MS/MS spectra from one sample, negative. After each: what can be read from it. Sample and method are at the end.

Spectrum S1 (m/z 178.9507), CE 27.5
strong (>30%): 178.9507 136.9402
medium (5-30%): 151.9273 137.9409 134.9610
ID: Reads as inorganic or metal-containing ion.

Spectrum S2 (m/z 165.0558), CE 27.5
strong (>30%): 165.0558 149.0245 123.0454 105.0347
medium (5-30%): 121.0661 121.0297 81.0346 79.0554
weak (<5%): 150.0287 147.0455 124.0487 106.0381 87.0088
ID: Ion formula probably C9H9O3-. The call may need more than this one scan.
Peaks: 79.0554 = C6H7- | 81.0346 = C5H5O- | 105.0347 = C7H5O- | 121.0297 = C7H5O2- | 121.0661 = C8H9O- | 123.0454 = C7H7O2- | 147.0455 = C9H7O2- | 149.0245 = C8H5O3- | 165.0558 = C9H9O3- precursor

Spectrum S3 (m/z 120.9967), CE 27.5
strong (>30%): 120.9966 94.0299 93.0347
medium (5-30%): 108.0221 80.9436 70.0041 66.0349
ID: No annotation.

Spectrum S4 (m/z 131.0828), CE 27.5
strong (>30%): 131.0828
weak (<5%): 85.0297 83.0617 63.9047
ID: C5H11N2O2-; most likely C5H12N2O2 as [M-H]-. No structure assigned.
Structure candidates for C5H12N2O2 [M-H]-, most likely first: Ornithine, NCCCC(N)C(=O)O (15%) | none of these (85%)
Peaks: 83.0617 = C4H7N2- | 85.0297 = C4H5O2- | 131.0828 = C5H11N2O2- precursor

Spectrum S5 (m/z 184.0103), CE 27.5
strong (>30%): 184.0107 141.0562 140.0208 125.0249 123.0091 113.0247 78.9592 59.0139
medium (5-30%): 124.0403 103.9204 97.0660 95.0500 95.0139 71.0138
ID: Neutral losses: CO2 to 140.0208.

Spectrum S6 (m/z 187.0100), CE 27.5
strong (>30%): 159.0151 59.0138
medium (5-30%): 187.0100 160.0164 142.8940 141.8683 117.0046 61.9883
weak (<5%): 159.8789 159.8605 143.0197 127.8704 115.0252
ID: Neutral losses: CO to 159.0151.

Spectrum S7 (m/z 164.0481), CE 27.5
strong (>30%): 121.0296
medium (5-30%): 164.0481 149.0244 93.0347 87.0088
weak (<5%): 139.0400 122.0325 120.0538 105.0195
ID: Tentative formulas, best first: C5H11NO3P- 0.72. If right, neutral C5H12NO3P, [M-H]-.

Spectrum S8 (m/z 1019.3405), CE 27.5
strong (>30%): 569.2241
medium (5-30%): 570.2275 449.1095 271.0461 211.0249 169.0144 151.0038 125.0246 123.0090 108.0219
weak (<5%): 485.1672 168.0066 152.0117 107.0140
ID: Ion formula probably C48H59O24-.
Peaks: 125.0246 = C6H5O3- | 169.0144 = C7H5O5- | 211.0249 = C9H7O6- | 271.0461 = C11H11O8- | 449.1095 = C21H21O11- | 485.1672 = C22H29O12- | 569.2241 = C27H37O13-

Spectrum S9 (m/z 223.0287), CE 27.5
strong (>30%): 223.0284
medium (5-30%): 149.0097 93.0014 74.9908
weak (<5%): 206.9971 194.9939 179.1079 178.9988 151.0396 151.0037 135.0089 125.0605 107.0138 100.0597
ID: Tentative formulas, best first: C7H11O6S- 0.45.

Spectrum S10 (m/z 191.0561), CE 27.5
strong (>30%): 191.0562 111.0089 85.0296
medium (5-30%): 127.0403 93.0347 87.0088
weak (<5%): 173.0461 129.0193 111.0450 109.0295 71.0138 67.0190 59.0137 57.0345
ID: [M-H]- of C7H12O6; a weak lead is Quinic acid, O=C(O)C1(O)CC(O)C(O)C(O)C1 or something close to it.
Structure candidates for C7H12O6 [M-H]-, most likely first: Quinic acid, O=C(O)C1(O)CC(O)C(O)C(O)C1 (31%) | [(3R,5R)-1,3,4,5-tetrahydroxycyclohexyl] formate, O=COC1(O)CC(O)C(O)C(O)C1 (5%) | 2,4,5-trihydroxy-6-methyloxane-2-carboxylic acid, CC1OC(O)(C(=O)O)CC(O)C1O (5%) | none of these (59%)
Peaks: 57.0345 = C3H5O- | 59.0137 = C2H3O2- | 67.0190 = C4H3O- | 71.0138 = C3H3O2- | 85.0296 = C4H5O2- | 87.0088 = C3H3O3- | 93.0347 = C6H5O- | 109.0295 = C6H5O2- | 111.0089 = C5H3O3- | 111.0450 = C6H7O2- | 127.0403 = C6H7O3- | 129.0193 = C5H5O4- | 173.0461 = C7H9O5- | 191.0562 = C7H11O6- precursor

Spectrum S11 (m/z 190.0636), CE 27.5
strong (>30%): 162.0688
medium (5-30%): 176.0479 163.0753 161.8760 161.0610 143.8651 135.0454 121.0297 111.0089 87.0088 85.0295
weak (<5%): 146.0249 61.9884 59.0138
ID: Neutral losses: CO to 162.0688. Small ions: 111.0089 C5H3O3-, 85.0295 C4H5O2-. Tentative formulas, best first: C7H13NO3P- 0.64. If right, neutral C7H14NO3P, [M-H]-.

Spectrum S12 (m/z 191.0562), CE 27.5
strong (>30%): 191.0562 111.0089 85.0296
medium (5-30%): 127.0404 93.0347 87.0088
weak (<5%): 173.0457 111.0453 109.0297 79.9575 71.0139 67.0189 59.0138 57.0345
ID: Likely Quinic acid, O=C(O)C1(O)CC(O)C(O)C(O)C1 (C7H12O6, [M-H]-). Likely class: Organooxygen compounds.
Structure candidates for C7H12O6 [M-H]-, most likely first: Quinic acid, O=C(O)C1(O)CC(O)C(O)C(O)C1 (81%) | none of these (19%)
Peaks: 57.0345 = C3H5O- | 59.0138 = C2H3O2- acetate or sugar cross-ring ion | 67.0189 = C4H3O- | 71.0139 = C3H3O2- | 85.0296 = C4H5O2- | 87.0088 = C3H3O3- | 93.0347 = C6H5O- | 109.0297 = C6H5O2- | 111.0089 = C5H3O3- | 111.0453 = C6H7O2- | 127.0404 = C6H7O3- | 173.0457 = C7H9O5- | 191.0562 = C7H11O6- precursor

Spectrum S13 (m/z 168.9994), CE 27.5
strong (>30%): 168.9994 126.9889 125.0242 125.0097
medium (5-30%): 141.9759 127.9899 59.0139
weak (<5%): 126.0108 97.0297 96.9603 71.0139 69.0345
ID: Likely magnesium adduct ion: MgC5H5O5-.

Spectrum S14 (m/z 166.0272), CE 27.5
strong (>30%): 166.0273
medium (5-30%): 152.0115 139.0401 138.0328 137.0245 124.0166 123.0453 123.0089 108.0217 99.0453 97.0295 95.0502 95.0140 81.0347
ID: Neutral losses: CO to 138.0328, C2H2O to 124.0166. Small ions: 99.0453 C5H7O2-, 97.0295 C5H5O2-, 95.0140 C5H3O2-.

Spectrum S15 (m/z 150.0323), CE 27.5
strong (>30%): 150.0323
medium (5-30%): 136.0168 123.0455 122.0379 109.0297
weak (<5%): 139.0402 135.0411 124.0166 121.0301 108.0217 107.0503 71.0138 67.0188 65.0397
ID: Neutral losses: CO to 122.0379, C2H2O to 108.0217. Small ions: 109.0297 C6H5O2-, 71.0138 C3H3O2-, 67.0188 C4H3O-.

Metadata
Organism listed for the study: Callistemon rigidus
Acquired on: Q Exactive
Data set: Reference metabolome of Callistemon rigidus, several tissues, redundant spectra removed
